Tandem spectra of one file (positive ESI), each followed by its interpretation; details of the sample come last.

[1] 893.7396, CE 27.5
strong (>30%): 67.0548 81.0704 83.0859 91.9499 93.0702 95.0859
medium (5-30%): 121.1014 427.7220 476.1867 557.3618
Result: Tentative composition C57H98NO6+. The selected precursor is its M+1 isotope peak. Estimated probability 0.73. Retention time: 1178 s.

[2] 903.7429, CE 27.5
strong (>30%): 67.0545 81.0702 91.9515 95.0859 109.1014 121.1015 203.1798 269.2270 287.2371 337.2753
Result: Tentative composition C59H99O6+. Retention time: 1186 s.
Peak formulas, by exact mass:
- 67.0545 = C5H7+
- 81.0702 = C6H9+
- 95.0859 = C7H11+
- 109.1014 = C8H13+
- 121.1015 = C9H13+
- 203.1798 = C15H23+
- 269.2270 = C20H29+
- 287.2371 = C20H31O+
- 337.2753 = C21H37O3+

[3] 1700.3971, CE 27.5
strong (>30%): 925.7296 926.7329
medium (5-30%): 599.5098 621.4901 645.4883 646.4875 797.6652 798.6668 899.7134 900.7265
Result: Tentative composition C108H188NaO12+. This ion alone may not settle the call. Some main peaks are unassigned, so the spectrum may be mixed. Retention time: 1183 s.

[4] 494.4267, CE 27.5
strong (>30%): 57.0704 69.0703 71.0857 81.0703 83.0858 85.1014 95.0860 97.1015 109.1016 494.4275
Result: Tentative composition C31H57O4+. Retention time: 1173 s.

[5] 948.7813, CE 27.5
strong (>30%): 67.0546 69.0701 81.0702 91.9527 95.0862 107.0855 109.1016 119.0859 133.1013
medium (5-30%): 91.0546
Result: Fragments with one fitting formula: 133.1013 C10H13+, 119.0859 C9H11+, 109.1016 C8H13+, 107.0855 C8H11+, 95.0862 C7H11+, 91.0546 C7H7+, 81.0702 C6H9+, 69.0701 C5H9+, 67.0546 C5H7+. Possible markers: 91.0546 (benzyl or tropylium). Retention time: 1175 s.

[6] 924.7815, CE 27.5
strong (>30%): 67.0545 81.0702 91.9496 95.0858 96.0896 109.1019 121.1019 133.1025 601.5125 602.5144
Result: Fragments with one fitting formula: 133.1025 C10H13+, 121.1019 C9H13+, 109.1019 C8H13+, 95.0858 C7H11+, 81.0702 C6H9+, 67.0545 C5H7+. Retention time: 1183 s.

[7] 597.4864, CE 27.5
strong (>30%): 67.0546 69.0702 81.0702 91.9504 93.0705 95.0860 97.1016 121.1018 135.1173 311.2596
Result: Fragments with one fitting formula: 135.1173 C10H15+, 121.1018 C9H13+, 97.1016 C7H13+, 95.0860 C7H11+, 93.0705 C7H9+, 81.0702 C6H9+, 69.0702 C5H9+, 67.0546 C5H7+. Retention time: 1178 s.

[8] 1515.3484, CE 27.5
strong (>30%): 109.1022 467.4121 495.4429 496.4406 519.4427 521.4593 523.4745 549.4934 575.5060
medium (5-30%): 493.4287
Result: Tentative composition C94H180NO12+. Retention time: 1180 s.
Peak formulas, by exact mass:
- 109.1022 = C8H13+
- 467.4121 = C29H55O4+
- 493.4287 = C31H57O4+
- 495.4429 = C31H59O4+
- 496.4406 = C30H58NO4+
- 519.4427 = C33H59O4+

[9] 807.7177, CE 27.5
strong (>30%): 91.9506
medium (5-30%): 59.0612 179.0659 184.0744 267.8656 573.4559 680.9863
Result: Tentative composition C49H95N2O6+. This ion alone may not settle the call. Some main peaks are unassigned, so the spectrum may be mixed. Retention time: 1175 s.

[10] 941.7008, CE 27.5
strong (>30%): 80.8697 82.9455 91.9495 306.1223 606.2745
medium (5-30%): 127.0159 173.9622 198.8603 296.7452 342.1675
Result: Tentative composition C59H98KO6+. This ion alone may not settle the call. Some main peaks are unassigned, so the spectrum may be mixed. Retention time: 1178 s.

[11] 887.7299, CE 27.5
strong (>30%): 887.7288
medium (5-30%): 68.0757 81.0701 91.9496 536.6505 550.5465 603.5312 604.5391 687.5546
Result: C53H100NaO8+; most likely C53H100O8 as [M+Na]+. No structure assigned. This ion alone may not settle the call. Estimated probability 0.74. Retention time: 1173 s.
Peak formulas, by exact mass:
- 81.0701 = C6H9+
- 603.5312 = C37H72NaO4+
- 687.5546 = C41H76NaO6+
- 887.7288 = C53H100NaO8+ precursor

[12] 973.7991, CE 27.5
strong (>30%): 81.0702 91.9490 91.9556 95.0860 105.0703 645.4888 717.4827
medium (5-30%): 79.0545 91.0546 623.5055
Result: Tentative composition C62H105N2O6+. This ion alone may not settle the call. Estimated probability 0.62. Retention time: 1175 s.
Peak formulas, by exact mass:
- 79.0545 = C6H7+
- 81.0702 = C6H9+
- 91.0546 = C7H7+
- 95.0860 = C7H11+
- 105.0703 = C8H9+

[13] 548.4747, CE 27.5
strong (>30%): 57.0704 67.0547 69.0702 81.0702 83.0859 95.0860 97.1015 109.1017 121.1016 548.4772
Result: Tentative composition C35H63O4+. Retention time: 1175 s.

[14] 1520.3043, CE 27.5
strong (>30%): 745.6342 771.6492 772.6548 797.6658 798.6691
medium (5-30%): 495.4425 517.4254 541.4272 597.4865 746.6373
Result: The ion is C94H176NaO12+. This ion alone may not settle the call. Some main peaks are unassigned, so the spectrum may be mixed. Retention time: 1180 s.

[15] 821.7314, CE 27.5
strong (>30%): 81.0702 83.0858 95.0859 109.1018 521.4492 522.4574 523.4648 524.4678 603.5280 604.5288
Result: Tentative composition C50H97N2O6+. This ion alone may not settle the call. Estimated probability 0.80. Retention time: 1183 s.
Peak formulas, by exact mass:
- 81.0702 = C6H9+
- 83.0858 = C6H11+
- 95.0859 = C7H11+
- 109.1018 = C8H13+
- 521.4492 = C32H59NO4+•
- 522.4574 = C32H60NO4+
- 524.4678 = C32H62NO4+
- 603.5280 = C38H69NO4+•
- 604.5288 = C38H70NO4+

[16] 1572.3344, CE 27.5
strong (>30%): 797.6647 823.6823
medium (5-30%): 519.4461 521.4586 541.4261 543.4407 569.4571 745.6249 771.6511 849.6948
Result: The ion is C98H180NaO12+. This ion alone may not settle the call. Some main peaks are unassigned, so the spectrum may be mixed. Retention time: 1183 s.

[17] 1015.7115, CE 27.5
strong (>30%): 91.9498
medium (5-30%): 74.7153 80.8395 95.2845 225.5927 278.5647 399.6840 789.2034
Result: Tentative composition C65H100KO6+. This ion alone may not settle the call. Some main peaks are unassigned, so the spectrum may be mixed. Retention time: 1173 s.

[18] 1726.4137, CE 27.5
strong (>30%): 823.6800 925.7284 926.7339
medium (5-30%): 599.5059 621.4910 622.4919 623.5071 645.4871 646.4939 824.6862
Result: Tentative composition C112H189O12+. This ion alone may not settle the call. Some main peaks are unassigned, so the spectrum may be mixed. Retention time: 1183 s.

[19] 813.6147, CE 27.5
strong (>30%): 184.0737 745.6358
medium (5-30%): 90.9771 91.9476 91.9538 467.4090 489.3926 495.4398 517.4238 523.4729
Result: No confident match or formula. Retention time: 1175 s.

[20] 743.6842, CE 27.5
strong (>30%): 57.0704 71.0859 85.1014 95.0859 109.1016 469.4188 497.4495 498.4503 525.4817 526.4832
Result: Fragments with one fitting formula: 109.1016 C8H13+, 95.0859 C7H11+, 85.1014 C6H13+, 71.0859 C5H11+, 57.0704 C4H9+. Retention time: 1180 s.

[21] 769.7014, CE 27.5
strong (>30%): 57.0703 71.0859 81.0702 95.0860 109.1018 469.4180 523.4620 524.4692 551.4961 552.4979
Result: Fragments with one fitting formula: 109.1018 C8H13+, 95.0860 C7H11+, 81.0702 C6H9+, 71.0859 C5H11+, 57.0703 C4H9+. Retention time: 1181 s.

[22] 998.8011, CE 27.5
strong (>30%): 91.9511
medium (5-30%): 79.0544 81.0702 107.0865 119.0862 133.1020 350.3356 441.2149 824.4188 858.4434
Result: Fragments with one fitting formula: 133.1020 C10H13+, 119.0862 C9H11+, 107.0865 C8H11+, 81.0702 C6H9+, 79.0544 C6H7+. Retention time: 1176 s.

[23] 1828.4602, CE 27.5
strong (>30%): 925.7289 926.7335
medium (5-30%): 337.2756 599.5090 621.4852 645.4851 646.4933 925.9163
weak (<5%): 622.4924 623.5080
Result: Tentative composition C118H196NaO12+. This ion alone may not settle the call. Some main peaks are unassigned, so the spectrum may be mixed. Retention time: 1183 s.

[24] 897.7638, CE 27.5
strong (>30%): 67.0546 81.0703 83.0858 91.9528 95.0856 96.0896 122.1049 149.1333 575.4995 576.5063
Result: Tentative composition C56H101N2O6+. This ion alone may not settle the call. Estimated probability 0.79. Retention time: 1184 s.
Peak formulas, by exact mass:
- 67.0546 = C5H7+
- 81.0703 = C6H9+
- 83.0858 = C6H11+
- 95.0856 = C7H11+
- 149.1333 = C11H17+
- 575.4995 = C32H67N2O6+

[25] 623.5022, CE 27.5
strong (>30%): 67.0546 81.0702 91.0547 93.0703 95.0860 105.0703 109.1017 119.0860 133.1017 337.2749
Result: Tentative composition C41H67O4+. Retention time: 1180 s.
Peak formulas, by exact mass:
- 67.0546 = C5H7+
- 81.0702 = C6H9+
- 91.0547 = C7H7+
- 93.0703 = C7H9+
- 95.0860 = C7H11+
- 105.0703 = C8H9+
- 109.1017 = C8H13+
- 119.0860 = C9H11+
- 133.1017 = C10H13+
- 337.2749 = C21H37O3+

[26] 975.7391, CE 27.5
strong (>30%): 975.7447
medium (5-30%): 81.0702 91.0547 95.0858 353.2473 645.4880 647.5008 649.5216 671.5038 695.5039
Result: Tentative composition C63H100NaO6+. Retention time: 1185 s.
Peak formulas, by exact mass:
- 81.0702 = C6H9+
- 91.0547 = C7H7+
- 95.0858 = C7H11+
- 647.5008 = C41H68NaO4+
- 975.7447 = C63H100NaO6+ precursor

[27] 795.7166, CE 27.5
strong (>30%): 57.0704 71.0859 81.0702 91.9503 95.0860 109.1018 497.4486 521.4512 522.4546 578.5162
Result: Tentative composition C48H95N2O6+. This ion alone may not settle the call. Estimated probability 0.73. Retention time: 1181 s.
Peak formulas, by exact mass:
- 57.0704 = C4H9+
- 71.0859 = C5H11+
- 81.0702 = C6H9+
- 95.0860 = C7H11+
- 109.1018 = C8H13+
- 521.4512 = C28H61N2O6+
- 522.4546 = C32H60NO4+
- 578.5162 = C36H68NO4+

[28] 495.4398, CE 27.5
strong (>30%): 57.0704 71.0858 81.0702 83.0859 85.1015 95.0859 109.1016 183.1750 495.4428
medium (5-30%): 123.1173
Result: Tentative composition C31H59O4+. Retention time: 1185 s.
Peak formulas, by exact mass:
- 57.0704 = C4H9+
- 71.0858 = C5H11+
- 81.0702 = C6H9+
- 83.0859 = C6H11+
- 85.1015 = C6H13+
- 95.0859 = C7H11+
- 109.1016 = C8H13+
- 123.1173 = C9H15+
- 183.1750 = C12H23O+
- 495.4428 = C31H59O4+ precursor

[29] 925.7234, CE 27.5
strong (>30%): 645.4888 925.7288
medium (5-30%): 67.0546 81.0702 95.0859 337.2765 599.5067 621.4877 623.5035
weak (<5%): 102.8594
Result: Tentative composition C59H98NaO6+. Retention time: 1185 s.
Peak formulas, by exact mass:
- 67.0546 = C5H7+
- 81.0702 = C6H9+
- 95.0859 = C7H11+
- 337.2765 = C21H37O3+
- 925.7288 = C59H98NaO6+ precursor

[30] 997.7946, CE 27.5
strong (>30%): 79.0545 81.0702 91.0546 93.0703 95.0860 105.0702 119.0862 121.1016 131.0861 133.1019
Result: Fragments with one fitting formula: 133.1019 C10H13+, 131.0861 C10H11+, 121.1016 C9H13+, 119.0862 C9H11+, 105.0702 C8H9+, 95.0860 C7H11+, 93.0703 C7H9+, 91.0546 C7H7+, 81.0702 C6H9+, 79.0545 C6H7+. Possible markers: 91.0546 (benzyl or tropylium). Retention time: 1177 s.

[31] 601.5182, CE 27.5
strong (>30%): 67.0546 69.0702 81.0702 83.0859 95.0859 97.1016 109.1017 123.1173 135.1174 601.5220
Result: C39H69O4+; most likely C39H70O5 as [M+H-H2O]+. No structure assigned. Class: Glycerolipids. Estimated probability 0.90. Retention time: 1177 s.
Peak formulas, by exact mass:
- 67.0546 = C5H7+
- 69.0702 = C5H9+
- 81.0702 = C6H9+
- 83.0859 = C6H11+
- 95.0859 = C7H11+
- 97.1016 = C7H13+
- 109.1017 = C8H13+
- 123.1173 = C9H15+
- 135.1174 = C10H15+
- 601.5220 = C39H69O4+ precursor

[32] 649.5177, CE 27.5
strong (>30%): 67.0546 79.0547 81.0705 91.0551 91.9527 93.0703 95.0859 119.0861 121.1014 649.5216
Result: The ion is C43H69O4+. A better scan would help confirm this. Estimated probability 0.94. Retention time: 1178 s.
Peak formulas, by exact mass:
- 67.0546 = C5H7+
- 79.0547 = C6H7+
- 81.0705 = C6H9+
- 91.0551 = C7H7+
- 93.0703 = C7H9+
- 95.0859 = C7H11+
- 119.0861 = C9H11+
- 121.1014 = C9H13+
- 649.5216 = C43H69O4+ precursor

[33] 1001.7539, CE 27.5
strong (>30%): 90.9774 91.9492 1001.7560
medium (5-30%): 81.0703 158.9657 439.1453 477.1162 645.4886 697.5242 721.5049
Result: The ion is C65H102NaO6+. This ion alone may not settle the call. Retention time: 1181 s.

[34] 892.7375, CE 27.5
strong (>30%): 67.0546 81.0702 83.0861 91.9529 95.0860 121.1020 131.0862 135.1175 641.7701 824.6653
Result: Tentative composition C57H98NO6+. Retention time: 1178 s.
Peak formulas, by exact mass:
- 67.0546 = C5H7+
- 81.0702 = C6H9+
- 83.0861 = C6H11+
- 95.0860 = C7H11+
- 121.1020 = C9H13+
- 131.0862 = C10H11+
- 135.1175 = C10H15+
- 824.6653 = C56H88O4+•

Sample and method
Acquired on: Thermo Q Exactive Orbitrap
This injection: run type: pooled QC; material: Blood (plasma); chromatography: Reversed phase; Thermo Acclaim C30 (150 x 2.1mm,3um)
Title: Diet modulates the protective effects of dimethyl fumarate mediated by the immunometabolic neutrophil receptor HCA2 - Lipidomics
